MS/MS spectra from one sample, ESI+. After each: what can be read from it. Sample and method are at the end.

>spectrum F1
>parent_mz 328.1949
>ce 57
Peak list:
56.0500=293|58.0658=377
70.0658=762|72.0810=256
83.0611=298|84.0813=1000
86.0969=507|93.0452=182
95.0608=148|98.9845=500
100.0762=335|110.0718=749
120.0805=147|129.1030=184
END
By mass alone: 129.1030 C6H13N2O+, 110.0718 C5H8N3+, 100.0762 C5H10NO+, 95.0608 C5H7N2+, 93.0452 C5H5N2+, 86.0969 C5H12N+, 84.0813 C5H10N+, 83.0611 C4H7N2+, 72.0810 C4H10N+, 70.0658 C4H8N+, 58.0658 C3H8N+, 56.0500 C3H6N+. Commonly read as 110.0718 (histidine immonium), 86.0969 (leucine or isoleucine immonium), 84.0813 (lysine or pipecolate immonium), though other structures fit. Observed at 185 s.

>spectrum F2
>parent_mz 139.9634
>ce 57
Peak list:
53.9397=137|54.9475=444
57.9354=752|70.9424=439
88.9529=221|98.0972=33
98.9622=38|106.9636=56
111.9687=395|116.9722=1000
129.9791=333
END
Likely inorganic or metal-containing ion. Confidence 0.80. The spectrum may be mixed. Observed at 23 s.

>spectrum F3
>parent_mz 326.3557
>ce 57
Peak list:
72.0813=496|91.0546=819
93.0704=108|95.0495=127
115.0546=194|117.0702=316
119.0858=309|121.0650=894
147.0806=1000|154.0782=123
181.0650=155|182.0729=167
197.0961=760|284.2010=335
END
By mass alone: 121.0650 C8H9O+, 119.0858 C9H11+, 117.0702 C9H9+, 115.0546 C9H7+, 95.0495 C6H7O+, 93.0704 C7H9+, 91.0546 C7H7+, 72.0813 C4H10N+. Commonly read as 91.0546 (benzyl or tropylium), though other structures fit. The spectrum may be mixed. Observed at 47 s.

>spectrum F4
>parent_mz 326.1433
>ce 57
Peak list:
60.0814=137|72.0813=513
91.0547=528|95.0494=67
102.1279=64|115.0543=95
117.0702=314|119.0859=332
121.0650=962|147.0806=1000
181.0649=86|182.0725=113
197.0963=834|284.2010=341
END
By mass alone: 147.0806 C10H11O+, 121.0650 C8H9O+, 119.0859 C9H11+, 117.0702 C9H9+, 115.0543 C9H7+, 102.1279 C6H16N+, 95.0494 C6H7O+, 91.0547 C7H7+, 72.0813 C4H10N+, 60.0814 C3H10N+. Commonly read as 91.0547 (benzyl or tropylium), though other structures fit. The spectrum may be mixed. Observed at 47 s.

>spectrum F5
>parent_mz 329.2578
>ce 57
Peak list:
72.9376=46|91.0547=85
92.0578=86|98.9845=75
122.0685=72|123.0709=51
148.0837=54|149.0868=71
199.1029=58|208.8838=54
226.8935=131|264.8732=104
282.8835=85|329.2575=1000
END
By mass alone: 91.0547 C7H7+. Commonly read as 91.0547 (benzyl or tropylium), though other structures fit. Observed at 47 s.

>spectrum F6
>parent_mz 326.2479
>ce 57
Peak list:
70.0656=48 = C4H8N+|72.0813=88 = C4H10N+
91.0546=251 = C7H7+ benzyl/tropylium|115.0548=66 = C9H7+
117.0701=73 = C9H9+|119.0857=57 = C9H11+
121.0650=162 = C8H9O+|144.0806=50 = C10H10N+ (loss of C12H22O)
147.0806=158 = C10H11O+ (loss of C12H21N)|181.0656=54
182.0719=50|197.0961=135 = C14H13O+ (loss of C8H19N)
284.2018=54 = C19H26NO+ (loss of C3H6)|326.2479=1000 = C22H32NO+ precursor
END
[M+H]+ of C22H31NO, probably tolterodine, Cc1ccc(O)c(C(CCN(C(C)C)C(C)C)c2ccccc2)c1. Likely class: Benzene and substituted derivatives. Confidence 0.89. Observed at 100 s.
Candidates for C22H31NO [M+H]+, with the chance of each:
  tolterodine, Cc1ccc(O)c(C(CCN(C(C)C)C(C)C)c2ccccc2)c1 (89%)
  none of these (11%)

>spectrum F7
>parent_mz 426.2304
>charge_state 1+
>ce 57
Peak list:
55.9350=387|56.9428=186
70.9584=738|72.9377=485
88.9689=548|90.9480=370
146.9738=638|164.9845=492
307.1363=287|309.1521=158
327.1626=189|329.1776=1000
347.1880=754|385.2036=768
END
Not annotated. Observed at 24 s.

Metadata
MS platform: Thermo Q Exactive HF hybrid Orbitrap
Treatment: Tolterodinetartrate
Dose: 20 µM
Medium: Brain Heart Infusion
Run type: medium control
Material: bacterial growth medium
Project: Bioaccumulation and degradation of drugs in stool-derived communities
